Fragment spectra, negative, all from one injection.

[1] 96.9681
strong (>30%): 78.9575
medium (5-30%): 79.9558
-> Reads as inorganic or metal-containing ion. Confidence 0.65. It comes off at 1797 s. Collision energy 30.

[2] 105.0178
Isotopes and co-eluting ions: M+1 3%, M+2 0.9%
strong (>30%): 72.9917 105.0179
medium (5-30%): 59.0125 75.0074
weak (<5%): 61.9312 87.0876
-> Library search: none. No formula scored well. Losses from the precursor: CH2O to 75.0074, CH4O to 72.9917, CH2O2 to 59.0125. It comes off at 1763 s. Collision energy 30.

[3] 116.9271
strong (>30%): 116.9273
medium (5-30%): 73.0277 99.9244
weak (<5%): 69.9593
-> Reads as inorganic or metal-containing ion. Confidence 0.80. It comes off at 1605 s. Collision energy 30.

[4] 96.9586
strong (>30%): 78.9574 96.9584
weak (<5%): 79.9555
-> Reads as inorganic or metal-containing ion. Confidence 0.65. It comes off at 1700 s. Collision energy 30.

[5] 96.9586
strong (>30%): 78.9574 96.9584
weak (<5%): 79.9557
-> Reads as inorganic or metal-containing ion. Confidence 0.65. It comes off at 1457 s. Collision energy 30.

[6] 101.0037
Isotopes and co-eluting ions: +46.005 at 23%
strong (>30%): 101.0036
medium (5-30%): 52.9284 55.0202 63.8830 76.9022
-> Reads as inorganic or metal-containing ion. Confidence 0.65. It comes off at 1698 s. Collision energy 30.

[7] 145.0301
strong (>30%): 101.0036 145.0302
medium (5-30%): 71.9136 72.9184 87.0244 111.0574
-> Tentative composition C2H5N6S-. It comes off at 1751 s. Collision energy 30.

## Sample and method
Organism or sample type: Homo sapiens
MS platform: Agilent 6545 QTOF
Preparation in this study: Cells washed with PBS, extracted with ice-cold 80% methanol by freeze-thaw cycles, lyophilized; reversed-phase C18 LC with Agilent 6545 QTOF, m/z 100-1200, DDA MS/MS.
Material: breast cancer cells
Extract: 80% methanol
Strain: MDA-MB-231
Genotype: KDM2B knockdown (shKDM2B)
This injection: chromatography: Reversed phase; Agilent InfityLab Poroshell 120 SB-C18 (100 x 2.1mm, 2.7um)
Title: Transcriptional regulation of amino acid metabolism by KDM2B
